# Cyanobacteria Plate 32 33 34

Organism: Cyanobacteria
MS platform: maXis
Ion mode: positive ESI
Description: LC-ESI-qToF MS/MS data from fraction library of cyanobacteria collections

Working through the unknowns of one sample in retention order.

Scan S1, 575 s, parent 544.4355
strong (>30%): 242.2117 [C14H28NO2+]
medium (5-30%): 109.1010 [C8H13+] 123.1182 133.1009 [C10H13+] 165.1636 [C12H21+] 183.1717 189.1634 [C14H21+] 207.1721 224.2011 [C14H26NO+] 243.2153
weak (<5%): 541.4077
Ion formula probably C34H58NO4+. Confidence 0.51.

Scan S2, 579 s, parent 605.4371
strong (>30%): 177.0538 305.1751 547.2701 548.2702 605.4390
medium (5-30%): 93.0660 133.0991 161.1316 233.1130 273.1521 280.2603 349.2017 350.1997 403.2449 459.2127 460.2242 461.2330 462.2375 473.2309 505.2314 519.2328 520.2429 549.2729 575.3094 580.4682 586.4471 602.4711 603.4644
No formula scored well. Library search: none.

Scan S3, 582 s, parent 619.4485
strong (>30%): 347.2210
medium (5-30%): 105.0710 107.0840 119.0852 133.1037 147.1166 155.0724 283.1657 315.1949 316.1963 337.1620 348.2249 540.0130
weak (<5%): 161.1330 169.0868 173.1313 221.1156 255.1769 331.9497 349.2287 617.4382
Fragments with one fitting formula: 147.1166 C11H15+, 119.0852 C9H11+. No formula scored well. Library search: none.

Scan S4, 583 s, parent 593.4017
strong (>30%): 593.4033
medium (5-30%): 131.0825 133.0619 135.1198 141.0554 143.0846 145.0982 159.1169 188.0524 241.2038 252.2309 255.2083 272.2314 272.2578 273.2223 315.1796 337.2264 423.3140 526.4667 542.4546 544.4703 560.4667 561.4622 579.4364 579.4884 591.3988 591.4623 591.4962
Fragments with one fitting formula: 159.1169 C12H15+, 141.0554 C7H9O3+. No formula scored well. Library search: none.

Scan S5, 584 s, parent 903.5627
strong (>30%): 575.2321 [C34H31N4O5+] 607.2576 [C35H35N4O6+] 903.5582 [C55H75N4O7+ precursor]
medium (5-30%): 115.0760 [C6H11O2+] 157.1190 161.1163 [C8H17O3+] 172.1114 [C12H14N+] 515.2408 520.2502 [C34H34NO4+] 531.2343 [C32H35O7+] 534.2666 [C35H36NO4+] 547.2303 548.2311 [C34H32N2O5+•] 549.3582 565.2398 576.2595 606.2686 [C37H38N2O6+•] 608.2563 621.4147 623.2508 [C35H35N4O7+] 624.2596 [C35H36N4O7+•] 625.2629 [C35H37N4O7+] 627.2792 [C35H39N4O7+] 661.3019 [C39H41N4O6+] 709.4719 767.5118 825.5769 901.5455
Ion formula probably C55H75N4O7+. The call may need more than this one scan. Confidence 0.62.

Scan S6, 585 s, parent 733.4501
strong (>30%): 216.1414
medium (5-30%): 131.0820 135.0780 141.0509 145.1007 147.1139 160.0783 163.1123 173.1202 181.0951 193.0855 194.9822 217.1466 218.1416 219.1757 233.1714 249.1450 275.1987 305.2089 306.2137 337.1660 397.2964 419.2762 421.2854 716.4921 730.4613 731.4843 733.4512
Fragments with one fitting formula: 163.1123 C11H15O+, 145.1007 C11H13+. No formula scored well. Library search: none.

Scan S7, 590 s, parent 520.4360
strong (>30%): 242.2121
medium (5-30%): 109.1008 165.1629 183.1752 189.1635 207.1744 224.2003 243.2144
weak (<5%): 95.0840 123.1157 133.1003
Formula candidates: C32H58NO4+ (score 0.82, explains 74%). Under C32H58NO4+: assigned ions: 242.2121 C14H28NO2+, 224.2003 C14H26NO+, 207.1744 C14H23O+, 189.1635 C14H21+, 183.1752 C12H23O+, 165.1629 C12H21+, 133.1003 C10H13+, 123.1157 C9H15+, 109.1008 C8H13+. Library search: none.

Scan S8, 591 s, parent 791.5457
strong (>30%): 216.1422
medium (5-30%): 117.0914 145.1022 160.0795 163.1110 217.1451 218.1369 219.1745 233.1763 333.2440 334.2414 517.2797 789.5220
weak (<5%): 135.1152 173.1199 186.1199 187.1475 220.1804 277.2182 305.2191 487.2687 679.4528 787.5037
Fragments with one fitting formula: 145.1022 C11H13+, 117.0914 C6H13O2+. No formula scored well. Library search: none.

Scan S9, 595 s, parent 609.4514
strong (>30%): 307.2266 [C19H31O3+] 609.4504 [C39H61O5+ precursor]
medium (5-30%): 107.0846 [C8H11+] 119.0849 [C9H11+] 131.0851 [C10H11+] 133.1000 [C10H13+] 135.1167 [C10H15+] 145.1002 [C11H13+] 147.1160 [C11H15+] 149.1334 [C11H17+] 159.1158 [C12H15+] 171.1166 [C13H15+] 175.1492 [C13H19+] 187.1474 [C14H19+] 199.1469 [C15H19+] 201.1625 [C15H21+] 215.1798 [C16H23+] 267.2106 [C20H27+] 285.2215 [C20H29O+] 308.2299 309.2401 359.2579 [C23H35O3+] 591.4396 [C39H59O4+ (H2O lost)]
weak (<5%): 95.0848 [C7H11+] 105.0707 [C8H9+] 161.1328 [C12H17+] 173.1326 [C13H17+] 213.1626 [C16H21+]
Ion formula probably C39H61O5+.

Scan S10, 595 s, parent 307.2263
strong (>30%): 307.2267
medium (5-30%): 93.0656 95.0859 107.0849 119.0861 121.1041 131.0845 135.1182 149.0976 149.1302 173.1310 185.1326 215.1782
Ion formula C19H31O3+; adduct and structure open. This scan alone may not settle the call.

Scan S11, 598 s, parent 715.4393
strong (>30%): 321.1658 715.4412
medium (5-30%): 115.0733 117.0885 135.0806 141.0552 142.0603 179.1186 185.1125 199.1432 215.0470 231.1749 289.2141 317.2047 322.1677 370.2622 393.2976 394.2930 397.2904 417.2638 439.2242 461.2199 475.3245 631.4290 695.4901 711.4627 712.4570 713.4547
Fragments with one fitting formula: 142.0603 C5H8N3O2+, 141.0552 C7H9O3+. No formula scored well. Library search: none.

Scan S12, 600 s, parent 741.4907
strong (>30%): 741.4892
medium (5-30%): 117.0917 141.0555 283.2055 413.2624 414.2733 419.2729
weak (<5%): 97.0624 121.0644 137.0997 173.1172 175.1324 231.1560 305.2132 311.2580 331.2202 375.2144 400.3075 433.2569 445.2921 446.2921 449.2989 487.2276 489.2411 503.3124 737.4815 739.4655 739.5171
Fragments with one fitting formula: 141.0555 C7H9O3+, 117.0917 C6H13O2+. No formula scored well. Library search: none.

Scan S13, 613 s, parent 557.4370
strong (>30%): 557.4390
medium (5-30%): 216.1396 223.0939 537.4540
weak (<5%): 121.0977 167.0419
Ion formula probably C30H62NaO7+. This ion alone may not settle the call.

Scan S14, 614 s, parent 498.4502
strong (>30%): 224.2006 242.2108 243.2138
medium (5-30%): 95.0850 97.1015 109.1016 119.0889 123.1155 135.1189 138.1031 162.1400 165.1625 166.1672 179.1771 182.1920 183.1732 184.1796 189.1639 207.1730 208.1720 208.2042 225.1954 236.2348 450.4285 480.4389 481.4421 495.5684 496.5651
Mass differences fit H2O to 480.4389. Fragments with one fitting formula: 109.1016 C8H13+, 97.1015 C7H13+, 95.0850 C7H11+. No formula scored well. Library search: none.

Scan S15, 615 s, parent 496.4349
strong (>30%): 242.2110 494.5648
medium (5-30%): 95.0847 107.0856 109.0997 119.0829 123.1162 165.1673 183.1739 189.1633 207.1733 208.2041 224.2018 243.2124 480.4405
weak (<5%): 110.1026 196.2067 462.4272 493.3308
Fragments with one fitting formula: 123.1162 C9H15+, 107.0856 C8H11+. No formula scored well. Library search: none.
